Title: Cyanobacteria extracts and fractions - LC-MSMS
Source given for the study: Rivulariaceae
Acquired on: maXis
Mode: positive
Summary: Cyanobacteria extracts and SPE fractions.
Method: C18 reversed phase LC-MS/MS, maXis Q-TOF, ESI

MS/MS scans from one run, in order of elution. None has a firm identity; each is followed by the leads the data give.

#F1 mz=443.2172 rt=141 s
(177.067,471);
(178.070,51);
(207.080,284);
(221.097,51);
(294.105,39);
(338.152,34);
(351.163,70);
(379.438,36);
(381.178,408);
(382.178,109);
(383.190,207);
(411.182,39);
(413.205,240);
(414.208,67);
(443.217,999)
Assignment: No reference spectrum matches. No formula scored well. Precursor loses CH2O to 413.205, C2H4O2 to 383.190.

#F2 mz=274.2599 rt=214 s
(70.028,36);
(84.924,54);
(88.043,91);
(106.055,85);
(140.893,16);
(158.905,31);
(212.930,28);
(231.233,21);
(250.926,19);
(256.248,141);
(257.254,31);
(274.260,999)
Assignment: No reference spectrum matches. No formula scored well. Precursor loses H2O to 256.248.

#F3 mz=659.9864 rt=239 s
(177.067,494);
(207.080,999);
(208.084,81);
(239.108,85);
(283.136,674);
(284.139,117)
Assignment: Reads as inorganic or metal-containing ion. A better scan would help confirm this.

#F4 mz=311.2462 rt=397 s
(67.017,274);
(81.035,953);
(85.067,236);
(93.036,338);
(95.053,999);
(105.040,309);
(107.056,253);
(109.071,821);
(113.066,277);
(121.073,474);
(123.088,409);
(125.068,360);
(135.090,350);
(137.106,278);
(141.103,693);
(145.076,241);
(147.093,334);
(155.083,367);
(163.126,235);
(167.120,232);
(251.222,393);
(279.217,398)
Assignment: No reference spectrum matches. No formula scored well. Precursor loses CH4O to 279.217, C2H4O2 to 251.222.

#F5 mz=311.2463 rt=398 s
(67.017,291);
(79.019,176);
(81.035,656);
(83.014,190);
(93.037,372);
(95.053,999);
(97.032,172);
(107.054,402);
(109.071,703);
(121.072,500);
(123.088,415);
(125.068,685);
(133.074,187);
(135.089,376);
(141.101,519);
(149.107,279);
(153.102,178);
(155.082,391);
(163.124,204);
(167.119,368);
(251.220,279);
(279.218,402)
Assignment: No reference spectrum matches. No formula scored well. Precursor loses CH4O to 279.218.

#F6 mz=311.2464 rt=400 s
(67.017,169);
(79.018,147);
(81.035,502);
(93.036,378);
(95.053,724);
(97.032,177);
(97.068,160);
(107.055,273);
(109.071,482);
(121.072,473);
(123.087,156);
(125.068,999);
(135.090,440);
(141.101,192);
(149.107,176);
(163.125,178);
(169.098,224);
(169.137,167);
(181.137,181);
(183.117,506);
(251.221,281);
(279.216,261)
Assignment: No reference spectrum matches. No formula scored well. Precursor loses CH4O to 279.216, C2H4O2 to 251.221.

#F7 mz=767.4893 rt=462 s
(123.089,42);
(158.942,48);
(194.982,999) C6H5NaO4P+;
(198.956,164);
(573.490,137) C37H65O4+;
(574.487,59);
(575.501,95);
(576.503,55);
(578.546,234);
(579.554,90);
(595.470,82);
(597.485,68);
(764.459,49);
(765.464,190);
(767.487,163) precursor
Assignment: Ion formula probably C40H73NaO10P+.

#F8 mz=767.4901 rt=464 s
(176.962,48);
(194.983,999);
(195.986,54);
(198.954,106);
(226.934,44);
(487.241,40);
(573.491,190) C37H65O4+;
(574.481,100);
(575.494,87);
(576.513,44);
(578.547,260);
(579.557,96);
(593.515,74);
(595.471,102);
(596.476,47);
(597.485,61);
(764.452,50);
(765.468,225);
(767.489,296) precursor
Assignment: Ion formula probably C40H73NaO10P+.

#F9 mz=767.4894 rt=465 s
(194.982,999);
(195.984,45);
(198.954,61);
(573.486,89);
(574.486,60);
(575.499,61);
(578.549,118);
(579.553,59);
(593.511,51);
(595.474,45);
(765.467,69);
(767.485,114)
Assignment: Ion formula probably C40H73NaO10P+.

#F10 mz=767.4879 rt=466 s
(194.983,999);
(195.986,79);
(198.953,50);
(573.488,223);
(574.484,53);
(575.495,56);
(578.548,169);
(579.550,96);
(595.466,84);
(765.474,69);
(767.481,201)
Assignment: Ion formula probably C40H73NaO10P+.

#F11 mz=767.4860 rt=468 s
(194.983,999);
(195.987,43);
(198.955,65);
(573.482,91);
(574.479,58);
(575.506,44) C37H67O4+;
(578.548,149);
(579.556,70);
(595.462,54);
(596.472,44);
(633.155,48);
(765.465,60);
(767.483,247) precursor
Assignment: Ion formula probably C40H73NaO10P+.

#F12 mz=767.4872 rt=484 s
(194.982,999) C6H5NaO4P+;
(573.486,130);
(574.487,56);
(595.468,66);
(596.472,41);
(767.486,203) precursor
Assignment: Ion formula probably C40H73NaO10P+.

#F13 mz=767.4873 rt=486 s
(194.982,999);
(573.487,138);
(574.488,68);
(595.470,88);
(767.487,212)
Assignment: Ion formula probably C40H73NaO10P+.

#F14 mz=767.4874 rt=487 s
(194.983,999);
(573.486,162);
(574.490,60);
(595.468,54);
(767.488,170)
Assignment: Ion formula probably C40H73NaO10P+.

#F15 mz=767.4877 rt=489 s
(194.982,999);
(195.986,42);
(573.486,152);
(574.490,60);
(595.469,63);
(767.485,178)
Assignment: Ion formula probably C40H73NaO10P+.

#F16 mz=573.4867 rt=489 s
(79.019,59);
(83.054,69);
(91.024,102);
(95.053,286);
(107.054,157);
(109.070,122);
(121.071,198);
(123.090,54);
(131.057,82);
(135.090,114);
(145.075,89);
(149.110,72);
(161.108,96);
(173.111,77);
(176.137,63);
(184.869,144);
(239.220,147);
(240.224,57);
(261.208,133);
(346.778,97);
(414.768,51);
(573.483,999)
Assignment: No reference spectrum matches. No formula scored well.

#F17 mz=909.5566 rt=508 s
(149.018,95) C3H5N2O5+;
(221.066,66);
(239.078,182);
(299.049,155);
(341.008,71);
(355.062,259);
(356.063,122) C18H11N3NaO4+;
(357.061,85);
(359.018,96);
(360.021,79);
(429.082,210);
(430.084,97);
(537.227,75);
(555.234,83);
(581.215,132) C34H30N4NaO4+;
(582.219,65);
(613.243,85) C35H34N4NaO5+;
(631.254,999);
(632.259,430);
(633.258,87);
(789.470,78);
(909.556,674) precursor
Assignment: Ion formula probably C55H74N4NaO6+.
Ranked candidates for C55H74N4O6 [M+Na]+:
- Bacteriochlorophyll B, CC=C1c2cc3[nH]c4c(c3C)C(=O)C(C(=O)OC)c4c3nc(cc4[nH]c(cc(n2)C1C)c(C(C)=O)c4C)C(C)C3CCC(=O)OCC=C(C)CCCC(C)CCCC(C)CCCC(C)C: 0.32
- something else: 0.68

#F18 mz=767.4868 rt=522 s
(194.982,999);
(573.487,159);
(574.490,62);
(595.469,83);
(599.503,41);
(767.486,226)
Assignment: Ion formula probably C40H73NaO10P+.

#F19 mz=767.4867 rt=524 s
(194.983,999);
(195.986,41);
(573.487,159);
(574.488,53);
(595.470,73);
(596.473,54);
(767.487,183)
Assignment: Ion formula probably C40H73NaO10P+.

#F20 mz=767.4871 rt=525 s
(194.982,999) C6H5NaO4P+;
(195.987,47);
(573.488,150);
(574.492,86);
(595.467,86);
(596.474,42);
(599.500,55);
(767.486,247) precursor
Assignment: Ion formula probably C40H73NaO10P+.

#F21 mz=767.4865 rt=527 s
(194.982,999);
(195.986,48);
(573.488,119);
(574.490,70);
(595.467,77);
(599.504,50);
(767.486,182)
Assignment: Ion formula probably C40H73NaO10P+.

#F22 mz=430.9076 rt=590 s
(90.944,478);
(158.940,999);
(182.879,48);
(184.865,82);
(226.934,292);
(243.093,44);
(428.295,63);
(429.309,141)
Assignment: Reads as inorganic or metal-containing ion.
